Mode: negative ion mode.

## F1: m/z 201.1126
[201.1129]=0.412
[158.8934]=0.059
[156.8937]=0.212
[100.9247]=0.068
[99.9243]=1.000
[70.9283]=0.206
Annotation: Reads as inorganic or metal-containing ion. This scan alone may not settle the call. (p = 0.78) The spectrum may be mixed. Elutes at 318 s. Collision energy 21.5.

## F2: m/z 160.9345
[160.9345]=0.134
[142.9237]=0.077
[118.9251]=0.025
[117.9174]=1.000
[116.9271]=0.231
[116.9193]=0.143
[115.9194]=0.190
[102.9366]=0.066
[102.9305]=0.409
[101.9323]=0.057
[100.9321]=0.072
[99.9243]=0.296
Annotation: Reads as inorganic or metal-containing ion. (p = 0.80) The spectrum may be mixed. Elutes at 326 s. Collision energy 21.5.

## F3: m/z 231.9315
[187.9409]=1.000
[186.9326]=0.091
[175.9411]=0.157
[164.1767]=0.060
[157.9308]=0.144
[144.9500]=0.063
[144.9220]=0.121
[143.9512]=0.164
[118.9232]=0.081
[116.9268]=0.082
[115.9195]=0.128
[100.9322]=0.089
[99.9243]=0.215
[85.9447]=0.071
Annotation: Reads as inorganic or metal-containing ion. (p = 0.80). Elutes at 318 s. Collision energy 21.5.

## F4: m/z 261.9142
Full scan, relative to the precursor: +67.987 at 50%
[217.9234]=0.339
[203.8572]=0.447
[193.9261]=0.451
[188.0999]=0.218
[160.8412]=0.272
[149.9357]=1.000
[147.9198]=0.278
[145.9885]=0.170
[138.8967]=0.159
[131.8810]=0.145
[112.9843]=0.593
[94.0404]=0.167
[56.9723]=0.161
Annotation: Reads as inorganic or metal-containing ion. (p = 0.80). Elutes at 326 s. Collision energy 21.5.

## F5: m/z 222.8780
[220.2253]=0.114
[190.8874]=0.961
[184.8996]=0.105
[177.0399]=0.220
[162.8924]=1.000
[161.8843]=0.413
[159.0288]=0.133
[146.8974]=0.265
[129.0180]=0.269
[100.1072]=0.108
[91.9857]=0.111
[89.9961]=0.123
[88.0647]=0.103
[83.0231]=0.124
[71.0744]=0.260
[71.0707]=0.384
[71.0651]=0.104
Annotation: Reads as inorganic or metal-containing ion. (p = 0.80). Elutes at 319 s. Collision energy 21.5.

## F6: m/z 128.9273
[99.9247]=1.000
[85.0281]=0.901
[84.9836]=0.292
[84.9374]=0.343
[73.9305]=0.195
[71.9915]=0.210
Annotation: Reads as inorganic or metal-containing ion. (p = 0.80) The spectrum may be mixed. Elutes at 318 s. Collision energy 21.5.

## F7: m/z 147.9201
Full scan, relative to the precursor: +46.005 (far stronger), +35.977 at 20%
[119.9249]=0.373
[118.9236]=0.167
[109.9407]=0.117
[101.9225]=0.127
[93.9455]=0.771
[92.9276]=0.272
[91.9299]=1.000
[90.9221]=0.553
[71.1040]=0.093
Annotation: Reads as inorganic or metal-containing ion. (p = 0.80). Elutes at 315 s. Collision energy 21.5.

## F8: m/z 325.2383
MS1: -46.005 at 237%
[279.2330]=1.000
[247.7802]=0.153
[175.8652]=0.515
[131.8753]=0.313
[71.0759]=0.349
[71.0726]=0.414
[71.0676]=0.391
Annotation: Best ion formula, uncertain: C19H33O4-. Elutes at 323 s. Collision energy 21.5.

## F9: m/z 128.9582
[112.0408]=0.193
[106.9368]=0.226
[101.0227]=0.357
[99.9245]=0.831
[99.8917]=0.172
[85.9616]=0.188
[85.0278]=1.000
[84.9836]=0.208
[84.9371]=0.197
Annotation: Reads as inorganic or metal-containing ion. This scan alone may not settle the call. (p = 0.78) The spectrum may be mixed. Elutes at 325 s. Collision energy 21.5.

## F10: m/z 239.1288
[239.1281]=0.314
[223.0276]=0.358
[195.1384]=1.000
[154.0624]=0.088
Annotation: C13H19O4-; most likely C13H20O4 as [M-H]-. No structure assigned. This scan alone may not settle the call. (p = 0.92). Elutes at 322 s. Collision energy 21.5.
Fragment ions: 239.1281 C13H19O4- precursor; 195.1384 C12H19O2- loss of CO2
Structure candidates for C13H20O4 [M-H]-, most likely first: CC(C)CC(=O)C1=C(O)C(CC(C)C)OC1=O, p=6%; CC(C)(C)C(=O)C1(O)OC(=O)C=C1C(C)(C)C (in silico), p=6%; something else, p=88%

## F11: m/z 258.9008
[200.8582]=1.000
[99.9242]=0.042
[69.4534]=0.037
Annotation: Reads as inorganic or metal-containing ion. This scan alone may not settle the call. (p = 0.78). Elutes at 317 s. Collision energy 21.5.

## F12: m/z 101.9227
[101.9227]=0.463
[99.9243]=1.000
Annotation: Reads as inorganic or metal-containing ion. This scan alone may not settle the call. (p = 0.78) The spectrum may be mixed. Elutes at 318 s. Collision energy 21.5.

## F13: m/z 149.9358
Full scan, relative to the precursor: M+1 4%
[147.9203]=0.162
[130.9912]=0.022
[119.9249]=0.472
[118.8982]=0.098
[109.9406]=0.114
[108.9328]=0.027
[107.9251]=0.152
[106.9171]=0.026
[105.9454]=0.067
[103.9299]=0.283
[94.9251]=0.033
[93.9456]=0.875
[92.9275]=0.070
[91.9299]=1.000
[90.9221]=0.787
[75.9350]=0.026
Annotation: Reads as inorganic or metal-containing ion. (p = 0.80). Elutes at 322 s. Collision energy 21.5.

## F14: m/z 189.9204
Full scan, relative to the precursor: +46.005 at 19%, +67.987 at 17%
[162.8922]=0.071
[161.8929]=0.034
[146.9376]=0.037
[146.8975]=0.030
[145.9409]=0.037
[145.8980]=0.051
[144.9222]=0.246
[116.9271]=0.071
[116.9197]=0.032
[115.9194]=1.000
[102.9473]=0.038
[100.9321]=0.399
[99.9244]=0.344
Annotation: Reads as inorganic or metal-containing ion. (p = 0.80). Elutes at 313 s. Collision energy 21.5.

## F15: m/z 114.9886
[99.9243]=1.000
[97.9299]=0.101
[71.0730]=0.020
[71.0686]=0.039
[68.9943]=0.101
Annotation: Reads as inorganic or metal-containing ion. This scan alone may not settle the call. (p = 0.78) The spectrum may be mixed. Elutes at 325 s. Collision energy 21.5.

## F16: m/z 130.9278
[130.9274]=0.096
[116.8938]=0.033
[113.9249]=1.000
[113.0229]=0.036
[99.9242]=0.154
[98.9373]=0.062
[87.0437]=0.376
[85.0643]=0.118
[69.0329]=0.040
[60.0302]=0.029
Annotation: Reads as inorganic or metal-containing ion. (p = 0.80). Elutes at 325 s. Collision energy 21.5.

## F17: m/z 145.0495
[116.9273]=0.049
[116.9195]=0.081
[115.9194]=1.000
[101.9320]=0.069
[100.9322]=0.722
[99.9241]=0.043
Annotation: Reads as inorganic or metal-containing ion. (p = 0.80) The spectrum may be mixed. Elutes at 316 s. Collision energy 21.5.

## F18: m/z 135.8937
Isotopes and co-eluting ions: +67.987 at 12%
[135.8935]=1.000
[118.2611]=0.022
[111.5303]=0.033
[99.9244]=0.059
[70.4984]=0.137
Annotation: Reads as inorganic or metal-containing ion. This scan alone may not settle the call. (p = 0.78). Elutes at 313 s. Collision energy 21.5.

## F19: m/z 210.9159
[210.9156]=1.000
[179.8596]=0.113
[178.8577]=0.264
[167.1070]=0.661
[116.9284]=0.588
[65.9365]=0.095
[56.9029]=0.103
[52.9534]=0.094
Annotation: Reads as inorganic or metal-containing ion. This scan alone may not settle the call. (p = 0.78). Elutes at 320 s. Collision energy 21.5.

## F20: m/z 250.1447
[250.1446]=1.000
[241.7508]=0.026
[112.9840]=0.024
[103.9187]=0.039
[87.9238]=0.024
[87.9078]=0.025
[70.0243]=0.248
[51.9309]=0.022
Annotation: Reads as inorganic or metal-containing ion. This scan alone may not settle the call. (p = 0.78). Elutes at 322 s. Collision energy 21.5.

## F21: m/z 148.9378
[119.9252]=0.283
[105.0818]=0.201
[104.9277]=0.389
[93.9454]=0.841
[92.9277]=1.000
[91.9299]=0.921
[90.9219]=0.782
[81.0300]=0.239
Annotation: Reads as inorganic or metal-containing ion. (p = 0.80) The spectrum may be mixed. Elutes at 326 s. Collision energy 21.5.

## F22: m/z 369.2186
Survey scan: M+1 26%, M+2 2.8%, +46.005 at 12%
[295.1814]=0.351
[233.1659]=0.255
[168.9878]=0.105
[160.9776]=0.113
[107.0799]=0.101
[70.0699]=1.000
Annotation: Best ion formula, uncertain: C22H29N2O3-. This scan alone may not settle the call. Some main peaks are unassigned, so the spectrum may be mixed. Elutes at 316 s. Collision energy 21.5.

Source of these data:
Species: Solanum lycopersicum
Acquired on: Thermo Q Exactive Plus Orbitrap
Study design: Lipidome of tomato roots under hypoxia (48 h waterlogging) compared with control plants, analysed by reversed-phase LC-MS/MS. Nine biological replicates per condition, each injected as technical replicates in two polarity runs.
Strain: Moneymaker
Method: C30 reversed phase, negative mode
Extract: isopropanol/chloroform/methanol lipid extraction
Material: roots
Treatment: control (no waterlogging)
Study: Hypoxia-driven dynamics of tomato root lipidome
